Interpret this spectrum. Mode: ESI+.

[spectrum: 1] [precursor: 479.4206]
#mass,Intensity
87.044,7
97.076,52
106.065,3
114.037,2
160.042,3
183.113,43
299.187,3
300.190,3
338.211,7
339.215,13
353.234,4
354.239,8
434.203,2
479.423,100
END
By mass alone: 106.065 C7H8N+, 97.076 C5H9N2+, 87.044 C4H7O2+. Candidate ion formulas, none certain: C29H55N2O3+ (score 0.20, explains 54%). Retention 11.4 min.

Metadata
Organism or sample type: Penicillium
MS platform: Q Exactive
Time: 1 month
Material: fungal Mycelia
Extract: methanol-water (1:1)
Method: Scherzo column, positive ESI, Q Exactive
Dataset: Tomato Endophyte Positive Mode
Repository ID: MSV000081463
